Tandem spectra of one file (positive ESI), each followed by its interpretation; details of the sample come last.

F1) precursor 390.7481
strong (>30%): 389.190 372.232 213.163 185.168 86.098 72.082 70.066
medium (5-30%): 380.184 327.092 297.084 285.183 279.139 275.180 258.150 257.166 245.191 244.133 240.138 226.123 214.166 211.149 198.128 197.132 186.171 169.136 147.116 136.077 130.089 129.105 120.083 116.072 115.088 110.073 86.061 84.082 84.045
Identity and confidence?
Fragments with one fitting formula: 116.072 C5H10NO2+, 86.098 C5H12N+, 86.061 C4H8NO+, 84.045 C4H6NO+, 72.082 C4H10N+, 70.066 C4H8N+. Possible markers: 86.098 (leucine or isoleucine immonium), 70.066 (proline immonium). No confident formula. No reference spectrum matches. RT 115 s.

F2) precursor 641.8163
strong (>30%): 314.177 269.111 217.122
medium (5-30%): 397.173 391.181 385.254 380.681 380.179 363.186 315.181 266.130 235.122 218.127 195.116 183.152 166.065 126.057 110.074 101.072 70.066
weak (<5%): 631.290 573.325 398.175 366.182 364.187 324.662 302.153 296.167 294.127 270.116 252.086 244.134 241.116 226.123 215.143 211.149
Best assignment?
Fragments with one fitting formula: 101.072 C4H9N2O+, 70.066 C4H8N+. Possible markers: 70.066 (proline immonium). No confident formula. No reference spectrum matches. RT 116 s.

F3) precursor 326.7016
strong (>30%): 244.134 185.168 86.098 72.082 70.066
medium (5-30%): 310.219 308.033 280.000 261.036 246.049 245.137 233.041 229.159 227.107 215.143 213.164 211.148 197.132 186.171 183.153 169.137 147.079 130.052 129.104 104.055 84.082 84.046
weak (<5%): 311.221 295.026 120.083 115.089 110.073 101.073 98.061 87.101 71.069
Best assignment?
Fragments with one fitting formula: 86.098 C5H12N+, 84.082 C5H10N+, 84.046 C4H6NO+, 72.082 C4H10N+, 70.066 C4H8N+. Possible markers: 86.098 (leucine or isoleucine immonium), 70.066 (proline immonium). No confident formula. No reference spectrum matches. RT 116 s.

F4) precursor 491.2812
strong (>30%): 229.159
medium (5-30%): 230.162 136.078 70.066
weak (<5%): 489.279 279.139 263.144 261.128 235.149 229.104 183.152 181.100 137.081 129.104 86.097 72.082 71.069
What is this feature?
Ion C25H39N4O6+, likely [M+H]+ of C25H38N4O6; structure open. A better scan would help confirm this. RT 116 s.
Assigned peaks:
70.066: C4H8N+
235.149: C18H19+
263.144: C19H19O+
Candidates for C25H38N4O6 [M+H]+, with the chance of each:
tyrosyl-l-valyl-l-prolyl-l-leucine, CC(C)CC(NC(=O)C1CCCN1C(=O)C(NC(=O)C(N)Cc1ccc(O)cc1)C(C)C)C(=O)O, p=30%
CCC(C)C(NC(=O)C1CCCN1C(=O)C(NC(=O)C(N)Cc1ccc(O)cc1)C(C)C)C(=O)O (in silico), p=4%
something else, p=66%

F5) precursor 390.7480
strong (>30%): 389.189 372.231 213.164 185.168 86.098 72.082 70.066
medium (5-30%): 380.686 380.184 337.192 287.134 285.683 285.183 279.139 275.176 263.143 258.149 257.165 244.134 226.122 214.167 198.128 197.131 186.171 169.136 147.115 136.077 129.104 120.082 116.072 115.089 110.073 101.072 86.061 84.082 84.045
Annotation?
Fragments with one fitting formula: 101.072 C4H9N2O+, 86.098 C5H12N+, 86.061 C4H8NO+, 84.082 C5H10N+, 84.045 C4H6NO+, 72.082 C4H10N+, 70.066 C4H8N+. Possible markers: 86.098 (leucine or isoleucine immonium), 84.082 (lysine or pipecolate immonium), 70.066 (proline immonium). No confident formula. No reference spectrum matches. RT 113 s.

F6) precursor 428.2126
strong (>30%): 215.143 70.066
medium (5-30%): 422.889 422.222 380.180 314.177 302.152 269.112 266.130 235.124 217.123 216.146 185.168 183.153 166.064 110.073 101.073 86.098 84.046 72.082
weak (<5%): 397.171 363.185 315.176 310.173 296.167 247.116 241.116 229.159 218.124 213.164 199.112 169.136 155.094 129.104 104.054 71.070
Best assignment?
Fragments with one fitting formula: 86.098 C5H12N+, 84.046 C4H6NO+, 72.082 C4H10N+, 70.066 C4H8N+. Possible markers: 86.098 (leucine or isoleucine immonium), 70.066 (proline immonium). No confident formula. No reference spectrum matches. RT 116 s.

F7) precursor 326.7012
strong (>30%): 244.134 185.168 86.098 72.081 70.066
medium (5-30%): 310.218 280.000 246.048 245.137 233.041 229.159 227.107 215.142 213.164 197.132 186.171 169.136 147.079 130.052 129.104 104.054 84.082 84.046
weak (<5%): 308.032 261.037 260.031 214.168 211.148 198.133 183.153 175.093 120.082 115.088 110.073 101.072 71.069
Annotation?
Fragments with one fitting formula: 86.098 C5H12N+, 84.082 C5H10N+, 84.046 C4H6NO+, 72.081 C4H10N+, 70.066 C4H8N+. Possible markers: 86.098 (leucine or isoleucine immonium), 70.066 (proline immonium). No confident formula. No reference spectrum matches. RT 117 s.

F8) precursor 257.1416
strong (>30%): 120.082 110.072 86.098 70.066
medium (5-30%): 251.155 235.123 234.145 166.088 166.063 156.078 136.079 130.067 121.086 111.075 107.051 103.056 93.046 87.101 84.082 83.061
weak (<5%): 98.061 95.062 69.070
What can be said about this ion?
Fragments with one fitting formula: 86.098 C5H12N+, 84.082 C5H10N+, 83.061 C4H7N2+, 70.066 C4H8N+. Possible markers: 86.098 (leucine or isoleucine immonium), 84.082 (lysine or pipecolate immonium), 70.066 (proline immonium). No confident formula. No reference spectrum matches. RT 112 s.

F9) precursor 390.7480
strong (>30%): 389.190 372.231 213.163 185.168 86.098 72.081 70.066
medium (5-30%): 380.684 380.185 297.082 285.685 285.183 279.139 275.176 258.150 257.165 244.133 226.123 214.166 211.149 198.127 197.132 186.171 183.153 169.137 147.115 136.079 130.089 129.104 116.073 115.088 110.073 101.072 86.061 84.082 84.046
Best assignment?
Fragments with one fitting formula: 101.072 C4H9N2O+, 86.098 C5H12N+, 86.061 C4H8NO+, 84.046 C4H6NO+, 72.081 C4H10N+, 70.066 C4H8N+. Possible markers: 86.098 (leucine or isoleucine immonium), 70.066 (proline immonium). No confident formula. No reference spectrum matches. RT 117 s.

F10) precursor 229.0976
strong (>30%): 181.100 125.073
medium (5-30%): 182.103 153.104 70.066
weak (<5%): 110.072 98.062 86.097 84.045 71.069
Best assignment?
The ion is C10H17N2O2S+. RT 114 s.

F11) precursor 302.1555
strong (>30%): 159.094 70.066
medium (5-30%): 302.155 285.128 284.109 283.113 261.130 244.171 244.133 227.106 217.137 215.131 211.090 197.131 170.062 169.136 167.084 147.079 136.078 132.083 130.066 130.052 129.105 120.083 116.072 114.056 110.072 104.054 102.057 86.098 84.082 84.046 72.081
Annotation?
Mass differences fit NH3 to 285.128. Fragments with one fitting formula: 116.072 C5H10NO2+, 114.056 C5H8NO2+, 86.098 C5H12N+, 84.082 C5H10N+, 84.046 C4H6NO+, 72.081 C4H10N+, 70.066 C4H8N+. Possible markers: 86.098 (leucine or isoleucine immonium), 84.046 (glutamate or glutamine fragment), 70.066 (proline immonium). Tentative formulas, best first: C13H24N3O3S+ (76% of fragment height). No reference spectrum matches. RT 113 s.

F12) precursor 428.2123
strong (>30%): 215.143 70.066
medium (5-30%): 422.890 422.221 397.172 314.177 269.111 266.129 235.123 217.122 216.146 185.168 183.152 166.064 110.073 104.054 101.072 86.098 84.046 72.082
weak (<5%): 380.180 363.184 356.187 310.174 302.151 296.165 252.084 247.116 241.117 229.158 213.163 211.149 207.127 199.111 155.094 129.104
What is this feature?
Fragments with one fitting formula: 86.098 C5H12N+, 84.046 C4H6NO+, 72.082 C4H10N+, 70.066 C4H8N+. Possible markers: 86.098 (leucine or isoleucine immonium), 70.066 (proline immonium). No confident formula. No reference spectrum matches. RT 115 s.

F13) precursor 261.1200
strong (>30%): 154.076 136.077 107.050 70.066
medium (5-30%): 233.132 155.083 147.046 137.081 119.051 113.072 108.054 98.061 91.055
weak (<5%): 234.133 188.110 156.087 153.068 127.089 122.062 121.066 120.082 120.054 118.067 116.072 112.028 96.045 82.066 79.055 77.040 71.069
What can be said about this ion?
Fragments with one fitting formula: 98.061 C5H8NO+, 70.066 C4H8N+. Possible markers: 70.066 (proline immonium). No confident formula. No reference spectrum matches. RT 111 s.

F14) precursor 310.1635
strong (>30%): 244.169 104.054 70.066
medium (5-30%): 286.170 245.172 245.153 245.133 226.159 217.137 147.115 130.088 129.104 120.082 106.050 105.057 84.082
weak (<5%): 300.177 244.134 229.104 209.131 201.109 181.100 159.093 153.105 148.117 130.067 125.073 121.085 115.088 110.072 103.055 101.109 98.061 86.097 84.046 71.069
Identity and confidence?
Fragments with one fitting formula: 106.050 C3H8NO3+, 84.082 C5H10N+, 70.066 C4H8N+. Possible markers: 84.082 (lysine or pipecolate immonium), 70.066 (proline immonium). No confident formula. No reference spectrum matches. RT 112 s.

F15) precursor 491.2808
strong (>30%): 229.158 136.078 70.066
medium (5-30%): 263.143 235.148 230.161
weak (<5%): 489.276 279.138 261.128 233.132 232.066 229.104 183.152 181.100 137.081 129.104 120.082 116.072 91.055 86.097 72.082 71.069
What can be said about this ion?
Ion C25H39N4O6+, likely [M+H]+ of C25H38N4O6; structure open. A better scan would help confirm this. RT 113 s.
Assigned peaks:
70.066: C4H8N+
235.148: C18H19+
263.143: C19H19O+
Candidates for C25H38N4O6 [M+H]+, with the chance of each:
tyrosyl-l-valyl-l-prolyl-l-leucine, CC(C)CC(NC(=O)C1CCCN1C(=O)C(NC(=O)C(N)Cc1ccc(O)cc1)C(C)C)C(=O)O, p=30%
CCC(C)C(NC(=O)C1CCCN1C(=O)C(NC(=O)C(N)Cc1ccc(O)cc1)C(C)C)C(=O)O (in silico), p=4%
something else, p=66%

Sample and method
Sample origin: Burkholderia
Acquired on: impact
Medium: LB
Strain: Burkholderia cenocepacia J2315 hmgA variant
Genotype: hmgA variant
Extract: solid-phase extraction
Time: 48 h
Dataset: Burkholderia trimethoprim LB
Keywords: Burkholderia, Trimethoprim
